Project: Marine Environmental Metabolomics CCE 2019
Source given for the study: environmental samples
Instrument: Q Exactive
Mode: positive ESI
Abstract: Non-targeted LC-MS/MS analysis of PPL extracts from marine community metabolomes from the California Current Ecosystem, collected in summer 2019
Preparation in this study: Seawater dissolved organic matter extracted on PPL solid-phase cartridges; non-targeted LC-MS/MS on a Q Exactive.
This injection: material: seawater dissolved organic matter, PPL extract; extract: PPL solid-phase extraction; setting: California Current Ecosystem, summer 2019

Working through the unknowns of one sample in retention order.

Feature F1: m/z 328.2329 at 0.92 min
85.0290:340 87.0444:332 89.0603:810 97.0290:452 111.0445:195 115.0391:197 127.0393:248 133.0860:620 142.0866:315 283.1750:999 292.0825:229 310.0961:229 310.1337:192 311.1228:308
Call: Mass differences fit C2H7N to 283.1750. Small ions: 127.0393 C6H7O3+, 115.0391 C5H7O3+, 111.0445 C6H7O2+, 97.0290 C5H5O2+, 89.0603 C4H9O2+, 87.0444 C4H7O2+, 85.0290 C4H5O2+. Often a marker: 89.0603 (polyethylene glycol unit); isomers are possible. No formula scored well. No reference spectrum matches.

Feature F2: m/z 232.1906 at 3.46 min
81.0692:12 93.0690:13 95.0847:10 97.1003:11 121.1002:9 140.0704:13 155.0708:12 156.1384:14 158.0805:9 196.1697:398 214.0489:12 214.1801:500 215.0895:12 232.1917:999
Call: Mass differences fit H2O to 214.1801, 2 H2O to 196.1697. Best ion formula, uncertain: C12H26NO3+. This spectrum alone may not be enough to confirm it. Confidence 0.84.

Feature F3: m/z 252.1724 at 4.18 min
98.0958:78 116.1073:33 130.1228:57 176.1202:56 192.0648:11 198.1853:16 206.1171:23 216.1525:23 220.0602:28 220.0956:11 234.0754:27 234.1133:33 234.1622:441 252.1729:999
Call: Mass differences fit H2O to 234.1622. Small ions: 130.1228 C7H16NO+, 116.1073 C6H14NO+. Tentative formulas, best first: C11H27NO3P+, score 0.08. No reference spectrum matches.

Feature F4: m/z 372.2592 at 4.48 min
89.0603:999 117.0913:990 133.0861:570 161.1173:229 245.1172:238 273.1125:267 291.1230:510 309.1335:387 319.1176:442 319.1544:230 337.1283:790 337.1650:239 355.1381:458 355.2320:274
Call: Ion C16H38NO8+, likely [M+NH4]+ of C16H34O8; structure open. Much of the strong signal is not assigned to this ion.

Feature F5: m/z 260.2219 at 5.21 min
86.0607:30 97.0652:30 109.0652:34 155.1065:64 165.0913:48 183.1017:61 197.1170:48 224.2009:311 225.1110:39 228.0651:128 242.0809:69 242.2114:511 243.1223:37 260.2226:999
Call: Mass differences fit H2O to 242.2114, 2 H2O to 224.2009. Ion C14H30NO3+, likely [M+H]+ of C14H29NO3; structure open. Confidence 0.74.
Candidates for C14H29NO3 [M+H]+, with the chance of each: 2-(hydroxymethyl)-5-nonylpyrrolidine-3,4-diol, CCCCCCCCCC1NC(CO)C(O)C1O: 11% | 2-nonylpiperidine-3,4,5-triol, CCCCCCCCCC1NCC(O)C(O)C1O: 4% | none of these: 85%

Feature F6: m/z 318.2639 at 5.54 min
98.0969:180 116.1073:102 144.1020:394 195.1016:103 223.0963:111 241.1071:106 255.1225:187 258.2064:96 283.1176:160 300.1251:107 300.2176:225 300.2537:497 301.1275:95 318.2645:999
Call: Mass differences fit H2O to 300.2537. Best ion formula, uncertain: C17H36NO4+. Confidence 0.85.
Candidates for C17H35NO4 [M+H]+, with the chance of each: 2-(hydroxymethyl)-2-undecylpiperidine-3,4,5-triol, CCCCCCCCCCCC1(CO)NCC(O)C(O)C1O: 4% | batzellaside B, CCCCCCCCCC(O)CC1CC(O)C(O)C(CO)N1: 4% | CCCCCCCCCCCC(O)C1NC(CO)C(O)C1O: 4% | none of these: 88%

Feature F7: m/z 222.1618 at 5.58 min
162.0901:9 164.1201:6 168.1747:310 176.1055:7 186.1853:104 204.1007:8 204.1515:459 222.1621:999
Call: Mass differences fit H2O to 204.1515, HCl to 186.1853. Ion C11H25ClNO+, likely [M+H]+ of C11H24ClNO; structure open. Confidence 0.88.
Candidates for C11H24ClNO [M+H]+, with the chance of each: 1-chloro-3-(dibutylamino)propan-2-ol, CCCCN(CCCC)CC(O)CCl: 16% | 1-[5-chloropentyl(ethyl)amino]-2-methylpropan-2-ol, CCN(CCCCCCl)CC(C)(C)O: 7% | none of these: 77%

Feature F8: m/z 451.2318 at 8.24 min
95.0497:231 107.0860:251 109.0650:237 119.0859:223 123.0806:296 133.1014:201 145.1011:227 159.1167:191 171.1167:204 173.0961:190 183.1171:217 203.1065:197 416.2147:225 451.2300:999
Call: Ion C22H36NaO8+, likely [M+Na]+ of C22H36O8; structure open. Another ion of the same compound would help confirm this. Confidence 0.72.

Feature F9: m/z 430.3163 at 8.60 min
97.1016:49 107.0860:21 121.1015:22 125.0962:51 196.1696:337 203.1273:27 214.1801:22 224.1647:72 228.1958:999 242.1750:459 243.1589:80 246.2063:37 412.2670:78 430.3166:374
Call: Best ion formula, uncertain: C23H44NO6+. Confidence 0.57.

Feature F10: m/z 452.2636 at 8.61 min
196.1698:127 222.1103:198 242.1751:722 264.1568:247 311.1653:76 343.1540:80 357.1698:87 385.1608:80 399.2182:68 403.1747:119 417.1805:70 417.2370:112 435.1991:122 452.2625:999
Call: Tentative formulas, best first: C24H38NO7+, score 0.52. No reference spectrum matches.

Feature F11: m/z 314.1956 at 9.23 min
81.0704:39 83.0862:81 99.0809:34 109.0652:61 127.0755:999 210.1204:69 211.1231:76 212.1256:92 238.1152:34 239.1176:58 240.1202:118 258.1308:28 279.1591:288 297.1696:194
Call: Mass differences fit NH3 to 297.1696, H2O + NH3 to 279.1591. Best ion formula, uncertain: C16H28NO5+. Confidence 0.81.

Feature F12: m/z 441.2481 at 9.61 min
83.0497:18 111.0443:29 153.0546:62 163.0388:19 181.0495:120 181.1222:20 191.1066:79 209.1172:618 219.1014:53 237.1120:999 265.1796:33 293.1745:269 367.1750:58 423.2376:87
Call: Best ion formula, uncertain: C23H37O8+. Confidence 0.80.

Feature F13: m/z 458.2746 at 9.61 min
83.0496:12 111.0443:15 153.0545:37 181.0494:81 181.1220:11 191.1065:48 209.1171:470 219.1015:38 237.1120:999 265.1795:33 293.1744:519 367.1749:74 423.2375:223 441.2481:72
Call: Ion C23H40NO8+, likely [M+NH4]+ of C23H36O8; structure open. Confidence 0.76.

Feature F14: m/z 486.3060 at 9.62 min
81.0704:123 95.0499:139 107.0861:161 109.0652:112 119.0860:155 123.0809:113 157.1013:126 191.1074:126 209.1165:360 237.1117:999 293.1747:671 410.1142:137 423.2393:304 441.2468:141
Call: Ion C25H44NO8+, likely [M+NH4]+ of C25H40O8; structure open. Confidence 0.76.

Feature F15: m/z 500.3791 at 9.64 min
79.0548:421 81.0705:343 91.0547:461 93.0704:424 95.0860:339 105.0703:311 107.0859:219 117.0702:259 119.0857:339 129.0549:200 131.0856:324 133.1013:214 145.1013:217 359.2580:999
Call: Best ion formula, uncertain: C24H54NO9+. Another ion of the same compound would help confirm this. Confidence 0.82.

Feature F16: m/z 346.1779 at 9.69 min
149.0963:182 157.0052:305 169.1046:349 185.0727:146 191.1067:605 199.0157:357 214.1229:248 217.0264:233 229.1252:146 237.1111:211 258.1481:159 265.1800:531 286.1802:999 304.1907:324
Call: Small ions: 149.0963 C10H13O+. No formula scored well. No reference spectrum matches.

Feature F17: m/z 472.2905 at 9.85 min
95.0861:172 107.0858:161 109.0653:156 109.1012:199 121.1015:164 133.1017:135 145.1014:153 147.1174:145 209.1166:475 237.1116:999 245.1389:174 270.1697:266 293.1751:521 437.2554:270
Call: Mass differences fit H2O + NH3 to 437.2554. Ion formula C24H42NO8+; adduct and structure open. Confidence 0.95.

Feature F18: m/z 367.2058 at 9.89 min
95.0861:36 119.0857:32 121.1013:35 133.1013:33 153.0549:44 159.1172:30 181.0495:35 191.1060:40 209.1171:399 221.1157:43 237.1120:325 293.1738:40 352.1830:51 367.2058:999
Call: Small ions: 159.1172 C12H15+, 153.0549 C8H9O3+, 133.1013 C10H13+, 121.1013 C9H13+, 119.0857 C9H11+, 95.0861 C7H11+. No formula scored well. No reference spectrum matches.

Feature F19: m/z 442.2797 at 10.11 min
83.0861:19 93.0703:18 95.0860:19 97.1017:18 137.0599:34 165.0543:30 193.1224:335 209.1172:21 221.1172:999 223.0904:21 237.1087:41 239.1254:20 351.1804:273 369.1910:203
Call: Ion C23H40NO7+, likely [M+NH4]+ of C23H36O7; structure open. Confidence 0.86.

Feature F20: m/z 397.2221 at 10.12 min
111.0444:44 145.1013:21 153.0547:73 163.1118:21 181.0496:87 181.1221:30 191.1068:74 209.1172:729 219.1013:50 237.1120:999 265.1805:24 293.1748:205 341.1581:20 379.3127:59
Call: Ion C21H33O7+, likely [M+H]+ of C21H32O7; structure open. Confidence 0.82.

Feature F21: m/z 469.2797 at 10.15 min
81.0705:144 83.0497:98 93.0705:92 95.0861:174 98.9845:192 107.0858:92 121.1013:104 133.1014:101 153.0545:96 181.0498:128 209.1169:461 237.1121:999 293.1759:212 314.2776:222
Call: Small ions: 153.0545 C8H9O3+, 133.1014 C10H13+, 121.1013 C9H13+, 107.0858 C8H11+, 95.0861 C7H11+, 93.0705 C7H9+, 83.0497 C5H7O+, 81.0705 C6H9+. No formula scored well. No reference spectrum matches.

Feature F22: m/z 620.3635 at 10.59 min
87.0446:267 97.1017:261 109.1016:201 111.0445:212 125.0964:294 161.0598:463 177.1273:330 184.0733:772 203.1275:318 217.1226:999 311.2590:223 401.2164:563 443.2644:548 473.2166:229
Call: Small ions: 125.0964 C8H13O+, 111.0445 C6H7O2+, 109.1016 C8H13+, 97.1017 C7H13+, 87.0446 C4H7O2+. No formula scored well. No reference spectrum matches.

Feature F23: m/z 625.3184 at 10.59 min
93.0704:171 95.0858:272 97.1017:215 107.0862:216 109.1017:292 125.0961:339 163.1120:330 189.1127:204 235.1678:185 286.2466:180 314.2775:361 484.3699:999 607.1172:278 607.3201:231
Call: Small ions: 163.1120 C11H15O+, 125.0961 C8H13O+, 109.1017 C8H13+, 107.0862 C8H11+, 97.1017 C7H13+, 95.0858 C7H11+, 93.0704 C7H9+. No formula scored well. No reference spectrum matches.

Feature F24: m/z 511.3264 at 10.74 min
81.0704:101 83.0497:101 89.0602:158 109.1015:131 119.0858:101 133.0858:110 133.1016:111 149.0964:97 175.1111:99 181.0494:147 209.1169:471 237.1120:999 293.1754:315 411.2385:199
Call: Best ion formula, uncertain: C28H47O8+. Confidence 0.80.
Candidates for C28H46O8 [M+H]+, with the chance of each: Pladienolide F, CCC(O)C(C)C1OC1CC(C)(O)C=CC=C(C)C1OC(=O)CC(O)CCC(C)(O)C(O)C=CC1C: 10% | Pladienolide G, CCC(O)C(C)(O)C1OC1CC(C)C=CC=C(C)C1OC(=O)CC(O)CCC(C)(O)C(O)C=CC1C: 4% | none of these: 86%
